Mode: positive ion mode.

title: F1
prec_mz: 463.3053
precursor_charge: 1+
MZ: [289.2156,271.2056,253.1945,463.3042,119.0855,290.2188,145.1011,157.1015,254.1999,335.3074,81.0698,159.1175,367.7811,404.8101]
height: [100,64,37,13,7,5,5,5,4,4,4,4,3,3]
assignment: ["C19H29O2+","C19H27O+","C19H25+","C27H43O6+ (precursor)","C9H11+",null,"C11H13+","C12H13+",null,null,null,null,null,null]
Interpretation: C27H43O6+; most likely C27H42O6 as [M+H]+. No structure assigned. (p = 0.90). Elutes at 5.7 min.

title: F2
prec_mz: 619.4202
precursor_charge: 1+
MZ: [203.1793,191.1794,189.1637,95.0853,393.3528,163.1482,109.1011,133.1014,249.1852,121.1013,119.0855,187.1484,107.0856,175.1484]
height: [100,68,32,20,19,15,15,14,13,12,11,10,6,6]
assignment: ["C15H23+","C14H23+","C14H21+","C7H11+","C29H45+","C12H19+","C8H13+","C10H13+","C16H25O2+","C9H13+","C9H11+","C14H19+","C8H11+","C13H19+"]
Interpretation: [M+H]+ of C36H58O8; probably CC1(C)CCC2(C(=O)OC3OC(CO)C(O)C(O)C3O)CCC3(C)C(=CCC4C5(C)CCC(O)C(C)(C)C5CCC43C)C2C1 or a near isomer. Class: Prenol lipids. (p = 0.78). Elutes at 5.9 min.
Ranked candidates for C36H58O8 [M+H]+: CC1(C)CCC2(C(=O)OC3OC(CO)C(O)C(O)C3O)CCC3(C)C(=CCC4C5(C)CCC(O)C(C)(C)C5CCC43C)C2C1: 28% | Vitalboside A, CC1(C)CCC2(C(=O)O)CCC3(C)C(=CCC4C5(C)CCC(OC6OC(CO)C(O)C(O)C6O)C(C)(C)C5CCC43C)C2C1: 9% | CC1CCC2(C(=O)OC3OC(CO)C(O)C(O)C3O)CCC3(C)C(=CCC4C5(C)CCC(O)C(C)(C)C5CCC43C)C2C1C: 5% | CC1(C)CCC2(C(=O)OC(C=O)C(O)C(O)C(O)CO)CCC3(C)C(=CCC4C5(C)CCC(O)C(C)(C)C5CCC43C)C2C1: 3% | none of these: 55%

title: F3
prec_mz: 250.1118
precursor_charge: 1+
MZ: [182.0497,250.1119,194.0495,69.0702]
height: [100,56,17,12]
assignment: ["C6H8N5S+ loss of C5H8","C11H16N5S+ (precursor)","C7H8N5S+ loss of C4H8","C5H9+"]
Interpretation: [M+H]+ of C11H15N5S, probably N-(3-methylbut-2-enyl)-2-methylsulfanyl-7H-purin-6-amine, CSc1nc(NCC=C(C)C)c2[nH]cnc2n1. Class: Imidazopyrimidines. (p = 0.73). Elutes at 4.2 min.
Ranked candidates for C11H15N5S [M+H]+: N-(3-methylbut-2-enyl)-2-methylsulfanyl-7H-purin-6-amine, CSc1nc(NCC=C(C)C)c2[nH]cnc2n1: 73% | none of these: 27%

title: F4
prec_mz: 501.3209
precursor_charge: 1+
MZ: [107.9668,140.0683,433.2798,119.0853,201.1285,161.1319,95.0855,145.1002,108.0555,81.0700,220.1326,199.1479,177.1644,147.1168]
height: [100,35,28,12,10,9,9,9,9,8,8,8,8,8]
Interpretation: Best ion formula, uncertain: C30H45O6+. Much of the strong signal is not assigned to this ion. Elutes at 5.7 min.

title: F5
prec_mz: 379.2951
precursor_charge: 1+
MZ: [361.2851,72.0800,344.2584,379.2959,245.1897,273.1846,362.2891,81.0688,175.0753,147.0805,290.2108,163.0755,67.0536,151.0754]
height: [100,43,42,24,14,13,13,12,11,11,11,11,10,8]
assignment: ["C22H37N2O2+ loss of H2O","C4H10N+","C22H34NO2+ loss of H2O + NH3","C22H39N2O3+ (precursor)","C17H25O+",null,null,null,"C11H11O2+","C10H11O+","C18H28NO2+ loss of C4H11NO","C10H11O2+","C5H7+","C9H11O2+"]
Interpretation: C22H39N2O3+; most likely C22H38N2O3 as [M+H]+. No structure assigned. (p = 0.89). Elutes at 4.6 min.

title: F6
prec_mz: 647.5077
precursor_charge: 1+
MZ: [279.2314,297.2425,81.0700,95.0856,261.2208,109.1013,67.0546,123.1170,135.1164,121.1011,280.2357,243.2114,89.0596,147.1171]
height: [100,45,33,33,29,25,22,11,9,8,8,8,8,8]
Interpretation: Ranked ion formulas (unconfirmed): C36H71O9+ 0.72. The first would be C36H70O9 as [M+H]+. Under C36H71O9+: fragment formulas: 297.2425 C18H33O3+, 279.2314 C18H31O2+, 261.2208 C18H29O+, 243.2114 C18H27+, 147.1171 C11H15+, 135.1164 C10H15+, 123.1170 C9H15+, 121.1011 C9H13+, 109.1013 C8H13+, 95.0856 C7H11+, 81.0700 C6H9+, 67.0546 C5H7+. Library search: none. Elutes at 5.9 min.

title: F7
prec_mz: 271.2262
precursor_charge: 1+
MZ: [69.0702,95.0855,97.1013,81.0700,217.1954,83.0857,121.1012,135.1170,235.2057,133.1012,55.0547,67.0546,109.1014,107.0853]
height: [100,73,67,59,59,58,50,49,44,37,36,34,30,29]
assignment: ["C5H9+","C7H11+","C7H13+","C6H9+","C16H25+ loss of 3 H2O","C6H11+","C9H13+","C10H15+","C16H27O+ loss of 2 H2O","C10H13+","C4H7+","C5H7+","C8H13+","C8H11+"]
Interpretation: Ion formula C16H31O3+; adduct and structure open. Class: Fatty Acyls. (p = 1.00). Elutes at 4.6 min.

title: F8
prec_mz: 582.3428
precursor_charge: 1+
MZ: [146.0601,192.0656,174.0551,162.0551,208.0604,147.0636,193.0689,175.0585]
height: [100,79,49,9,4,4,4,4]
assignment: ["C9H8NO+","C10H10NO3+","C10H8NO2+","C9H8NO2+","C10H10NO4+",null,null,null]
Interpretation: Ion formula C34H48NO7+; adduct and structure open. Class: Steroids and steroid derivatives. This scan alone may not settle the call. (p = 0.95). Elutes at 5.5 min.

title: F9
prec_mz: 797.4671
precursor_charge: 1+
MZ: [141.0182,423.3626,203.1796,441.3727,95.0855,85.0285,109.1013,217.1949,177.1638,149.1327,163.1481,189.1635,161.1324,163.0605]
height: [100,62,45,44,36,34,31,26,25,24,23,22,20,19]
assignment: ["C6H5O4+","C30H47O+","C15H23+","C30H49O2+","C7H11+","C4H5O2+","C8H13+","C16H25+","C13H21+","C11H17+","C12H19+","C14H21+","C12H17+","C6H11O5+"]
Interpretation: [M+H]+ of C42H68O14; a weak lead is Soyasaponin III, CC1(C)CC(O)C2(C)CCC3(C)C(=CCC4C5(C)CCC(OC6OC(C(=O)O)C(O)C(O)C6OC6OC(CO)C(O)C(O)C6O)C(C)(CO)C5CCC43C)C2C1 or something close to it. (p = 0.52). Elutes at 5.2 min.
Ranked candidates for C42H68O14 [M+H]+: Soyasaponin III, CC1(C)CC(O)C2(C)CCC3(C)C(=CCC4C5(C)CCC(OC6OC(C(=O)O)C(O)C(O)C6OC6OC(CO)C(O)C(O)C6O)C(C)(CO)C5CCC43C)C2C1: 29% | none of these: 71%

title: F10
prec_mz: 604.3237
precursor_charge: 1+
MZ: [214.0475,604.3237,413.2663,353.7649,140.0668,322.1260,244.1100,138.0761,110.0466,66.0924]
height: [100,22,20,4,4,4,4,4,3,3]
assignment: ["C10H9NNaO3+","C34H47NNaO7+ (precursor)","C24H38NaO4+",null,null,null,null,null,null,null]
Interpretation: C34H47NNaO7+; most likely C34H47NO7 as [M+Na]+. No structure assigned. (p = 0.81). Elutes at 5.9 min.
Ranked candidates for C34H47NO7 [M+Na]+: CC(CCC(=O)O)C1CCC2C3C(O)CC4CC(OC(=O)CC5C(=O)Nc6ccccc65)CCC4(C)C3CC(O)C12C (in silico): 17% | none of these: 83%

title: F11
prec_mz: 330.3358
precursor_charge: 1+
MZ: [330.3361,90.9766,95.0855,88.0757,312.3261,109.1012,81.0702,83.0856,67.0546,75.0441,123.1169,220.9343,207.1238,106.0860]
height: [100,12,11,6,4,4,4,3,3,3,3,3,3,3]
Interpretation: Mass differences fit H2O to 312.3261. Fragments with one fitting formula: 123.1169 C9H15+, 109.1012 C8H13+, 106.0860 C4H12NO2+, 95.0855 C7H11+, 88.0757 C4H10NO+, 83.0856 C6H11+, 81.0702 C6H9+, 75.0441 C3H7O2+, 67.0546 C5H7+. No confident formula. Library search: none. Elutes at 6.3 min.

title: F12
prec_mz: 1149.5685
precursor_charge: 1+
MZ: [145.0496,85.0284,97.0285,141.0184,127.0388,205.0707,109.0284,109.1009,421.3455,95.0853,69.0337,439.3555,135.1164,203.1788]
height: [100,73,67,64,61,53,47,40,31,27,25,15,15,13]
assignment: ["C6H9O4+","C4H5O2+","C5H5O2+","C6H5O4+","C6H7O3+","C8H13O6+","C6H5O2+","C8H13+","C30H45O+","C7H11+","C4H5O+","C30H47O2+","C10H15+","C15H23+"]
Interpretation: [M+H]+ of C55H88O25; a weak lead is CC(=O)OC1CC(C)(C)CC2C3=CCC4C5(C)CCC(OC6OC(C(=O)O)C(O)C(OC7OCC(O)C(O)C7OC7OC(CO)C(O)C(O)C7O)C6OC6OC(CO)C(O)C(O)C6O)C(C)(C)C5CCC4(C)C3(C)CC(O)C12CO or something close to it. (p = 0.51). Elutes at 3.9 min.

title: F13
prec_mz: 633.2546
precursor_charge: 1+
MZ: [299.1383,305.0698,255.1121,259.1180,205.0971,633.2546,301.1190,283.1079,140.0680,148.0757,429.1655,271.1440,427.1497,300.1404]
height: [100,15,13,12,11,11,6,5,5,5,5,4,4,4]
assignment: ["C17H19N2O3+",null,"C15H15N2O2+",null,"C11H13N2O2+","C33H37N4O9+ (precursor)","C16H17N2O4+","C16H15N2O3+",null,"C9H10NO+","C22H25N2O7+","C16H19N2O2+","C22H23N2O7+",null]
Interpretation: Best ion formula, uncertain: C33H37N4O9+. This spectrum alone may not be enough to confirm it. (p = 0.62). Elutes at 5.0 min.

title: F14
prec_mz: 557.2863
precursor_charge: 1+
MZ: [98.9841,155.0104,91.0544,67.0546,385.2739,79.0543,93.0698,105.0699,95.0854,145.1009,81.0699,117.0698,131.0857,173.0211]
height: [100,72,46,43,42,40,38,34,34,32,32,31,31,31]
assignment: ["H4O4P+","C3H8O5P+","C7H7+","C5H7+","C25H37O3+","C6H7+","C7H9+","C8H9+","C7H11+","C11H13+","C6H9+","C9H9+","C10H11+","C3H10O6P+"]
Interpretation: Tentatively the lipid LPG 22:6 (C28H45O9P, [M+H]+). (p = 0.63). Elutes at 6.1 min.

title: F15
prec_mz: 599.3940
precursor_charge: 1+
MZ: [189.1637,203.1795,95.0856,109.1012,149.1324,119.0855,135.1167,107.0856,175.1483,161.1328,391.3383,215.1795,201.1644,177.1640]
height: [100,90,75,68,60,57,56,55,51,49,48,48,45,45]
assignment: ["C14H21+","C15H23+","C7H11+","C8H13+","C11H17+","C9H11+","C10H15+","C8H11+","C13H19+","C12H17+",null,"C16H23+","C15H21+","C13H21+"]
Interpretation: [M+H-2H2O]+ of C36H58O9; a weak lead is soyasapogenol B 3-O-beta-glucuronide, CC1(C)CC(O)C2(C)CCC3(C)C(=CCC4C5(C)CCC(OC6OC(C(=O)O)C(O)C(O)C6O)C(C)(CO)C5CCC43C)C2C1 or something close to it. (p = 0.50). Elutes at 5.2 min.
Ranked candidates for C36H58O9 [M+H-2H2O]+: soyasapogenol B 3-O-beta-glucuronide, CC1(C)CC(O)C2(C)CCC3(C)C(=CCC4C5(C)CCC(OC6OC(C(=O)O)C(O)C(O)C6O)C(C)(CO)C5CCC43C)C2C1: 24% | none of these: 76%

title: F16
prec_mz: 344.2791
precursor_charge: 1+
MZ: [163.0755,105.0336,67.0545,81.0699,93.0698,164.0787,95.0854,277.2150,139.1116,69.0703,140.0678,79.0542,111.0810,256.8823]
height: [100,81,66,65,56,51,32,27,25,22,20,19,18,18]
assignment: ["C10H11O2+","C7H5O+","C5H7+","C6H9+","C7H9+",null,"C7H11+","C18H29O2+ loss of CH9NO2","C9H15O+","C5H9+",null,"C6H7+","C7H11O+",null]
Interpretation: C19H38NO4+; most likely C19H34O4 as [M+NH4]+. No structure assigned. (p = 0.89). Elutes at 6.5 min.

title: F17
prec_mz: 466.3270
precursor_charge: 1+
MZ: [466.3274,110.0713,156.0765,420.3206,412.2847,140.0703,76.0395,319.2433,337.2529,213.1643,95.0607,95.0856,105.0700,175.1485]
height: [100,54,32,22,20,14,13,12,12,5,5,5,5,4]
assignment: ["C25H44N3O5+ (precursor)","C5H8N3+","C6H10N3O2+","C24H42N3O3+ loss of CH2O2",null,"C7H10NO2+","C2H6NO2+","C24H31+","C24H33O+","C16H21+","C5H7N2+","C7H11+","C8H9+","C13H19+"]
Interpretation: Ion formula C25H44N3O5+; adduct and structure open. This scan alone may not settle the call. (p = 0.97). Elutes at 4.5 min.

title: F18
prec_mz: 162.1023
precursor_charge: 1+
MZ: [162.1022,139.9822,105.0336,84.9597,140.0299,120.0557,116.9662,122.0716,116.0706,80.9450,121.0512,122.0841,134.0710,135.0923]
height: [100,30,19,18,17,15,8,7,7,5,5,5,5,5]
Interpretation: Best ion formula, uncertain: C9H12N3+. This scan alone may not settle the call. Elutes at 6.3 min.

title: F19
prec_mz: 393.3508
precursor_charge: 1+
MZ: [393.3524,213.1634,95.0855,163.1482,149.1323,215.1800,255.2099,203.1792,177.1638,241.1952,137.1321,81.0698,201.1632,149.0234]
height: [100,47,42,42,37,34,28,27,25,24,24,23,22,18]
assignment: ["C29H45+ (precursor)","C16H21+","C7H11+","C12H19+","C11H17+","C16H23+","C19H27+","C15H23+","C13H21+","C18H25+","C10H17+","C6H9+","C15H21+",null]
Interpretation: Best ion formula, uncertain: C29H45+. (p = 0.86). Elutes at 6.1 min.

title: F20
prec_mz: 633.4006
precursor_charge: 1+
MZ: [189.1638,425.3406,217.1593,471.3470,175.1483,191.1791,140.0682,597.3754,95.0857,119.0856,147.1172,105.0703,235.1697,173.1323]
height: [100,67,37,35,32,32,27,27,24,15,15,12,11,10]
assignment: ["C14H21+","C29H45O2+","C15H21O+","C30H47O4+","C13H19+","C14H23+",null,null,"C7H11+","C9H11+","C11H15+","C8H9+","C15H23O2+","C13H17+"]
Interpretation: Best ion formula, uncertain: C36H57O9+. (p = 0.80). Elutes at 5.3 min.
Ranked candidates for C36H56O9 [M+H]+: CC1(C(=O)OC2OC(CO)C(O)C(O)C2O)CCC2(C)CCC3(C)C(=CC(=O)C4C5(C)CCC(O)C(C)(C)C5CCC43C)C2C1: 14% | CC1(C)CCC2(C(=O)OC3OC(CO)C(O)C(O)C3O)CCC3(C)C(=CC(=O)C4C5(C)CCC(O)C(C)(C)C5CCC43C)C2C1: 8% | CC1(C(=O)O)CCC2(C)CCC3(C)C(=CC(=O)C4C5(C)CCC(OC6OC(CO)C(O)C(O)C6O)C(C)(C)C5CCC43C)C2C1: 6% | C=C(C)C1CCC2(C(=O)OC3OC(CO)C(O)C(O)C3O)CCC3(C)C(CCC4C5(C)CCC(=O)C(C)(C)C5CC(O)C43C)C12: 3% | none of these: 69%

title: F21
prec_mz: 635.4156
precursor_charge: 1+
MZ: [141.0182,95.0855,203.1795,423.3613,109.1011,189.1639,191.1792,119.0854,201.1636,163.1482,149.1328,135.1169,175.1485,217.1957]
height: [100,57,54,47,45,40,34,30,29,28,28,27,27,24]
assignment: ["C6H5O4+","C7H11+","C15H23+","C30H47O+","C8H13+","C14H21+","C14H23+","C9H11+","C15H21+","C12H19+","C11H17+","C10H15+","C13H19+","C16H25+"]
Interpretation: C36H59O9+; most likely C36H58O9 as [M+H]+. No structure assigned. (p = 0.89). Elutes at 5.1 min.
Ranked candidates for C36H58O9 [M+H]+: soyasapogenol B 3-O-beta-glucuronide, CC1(C)CC(O)C2(C)CCC3(C)C(=CCC4C5(C)CCC(OC6OC(C(=O)O)C(O)C(O)C6O)C(C)(CO)C5CCC43C)C2C1: 17% | none of these: 83%

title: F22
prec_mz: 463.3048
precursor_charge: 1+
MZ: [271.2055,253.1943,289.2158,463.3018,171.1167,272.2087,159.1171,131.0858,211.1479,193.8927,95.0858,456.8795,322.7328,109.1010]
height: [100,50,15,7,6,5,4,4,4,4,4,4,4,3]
assignment: ["C19H27O+","C19H25+","C19H29O2+","C27H43O6+ (precursor)","C13H15+",null,"C12H15+","C10H11+","C16H19+",null,null,null,null,null]
Interpretation: C27H43O6+; most likely C27H42O6 as [M+H]+. No structure assigned. (p = 0.84). Elutes at 5.1 min.

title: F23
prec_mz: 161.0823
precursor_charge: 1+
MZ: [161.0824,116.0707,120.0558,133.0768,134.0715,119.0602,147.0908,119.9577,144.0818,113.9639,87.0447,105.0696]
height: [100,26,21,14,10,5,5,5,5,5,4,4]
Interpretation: Ion formula C8H9N4+; adduct and structure open. Elutes at 7.4 min.

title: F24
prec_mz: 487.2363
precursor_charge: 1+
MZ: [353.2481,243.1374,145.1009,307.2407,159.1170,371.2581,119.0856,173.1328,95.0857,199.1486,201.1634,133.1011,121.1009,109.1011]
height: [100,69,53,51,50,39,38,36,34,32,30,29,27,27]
assignment: [null,"C16H19O2+","C11H13+","C23H31+","C12H15+",null,"C9H11+","C13H17+","C7H11+","C15H19+","C15H21+","C10H13+","C9H13+","C8H13+"]
Interpretation: C24H39O8S+; most likely C24H38O8S as [M+H]+. No structure assigned. Class: Steroids and steroid derivatives. (p = 0.88). Elutes at 4.1 min.

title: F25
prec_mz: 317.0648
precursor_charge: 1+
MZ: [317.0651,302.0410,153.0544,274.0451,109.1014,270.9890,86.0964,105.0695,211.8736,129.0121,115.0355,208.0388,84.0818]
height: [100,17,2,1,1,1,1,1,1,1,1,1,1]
assignment: ["C16H13O7+ (precursor)","C15H10O7+•","C8H9O3+",null,null,null,null,"C8H9+",null,null,null,null,null]
Interpretation: Ion formula C16H13O7+; adduct and structure open. This scan alone may not settle the call. (p = 0.95). Elutes at 3.9 min.

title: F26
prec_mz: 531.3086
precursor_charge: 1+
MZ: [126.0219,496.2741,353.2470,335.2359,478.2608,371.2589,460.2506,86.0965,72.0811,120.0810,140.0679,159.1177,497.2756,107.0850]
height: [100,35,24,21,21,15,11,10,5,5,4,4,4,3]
assignment: ["C2H8NO3S+","C26H42NO6S+ loss of H2O + NH3",null,null,"C26H40NO5S+ loss of 2 H2O + NH3","C24H35O3+","C26H38NO4S+ loss of H9NO3","C5H12N+","C4H10N+","C8H10N+",null,null,null,null]
Interpretation: Best ion formula, uncertain: C26H47N2O7S+. Class: Steroids and steroid derivatives. (p = 0.67). Elutes at 3.9 min.
Ranked candidates for C26H43NO7S [M+NH4]+: CC(CCC(=O)NCCS(=O)(=O)O)C1CCC2C3C(=O)C(O)C4CC(O)CCC4(C)C3CCC12C (in silico): 14% | none of these: 86%

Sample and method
Organism or sample type: Mus musculus
Instrument: Q Exactive
Preparation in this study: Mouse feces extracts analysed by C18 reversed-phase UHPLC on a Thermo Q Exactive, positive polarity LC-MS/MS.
Material: feces
Medium: normal chow diet
Genotype: Fpr1 knockout
Dataset: SEED - Fpr1
Keywords: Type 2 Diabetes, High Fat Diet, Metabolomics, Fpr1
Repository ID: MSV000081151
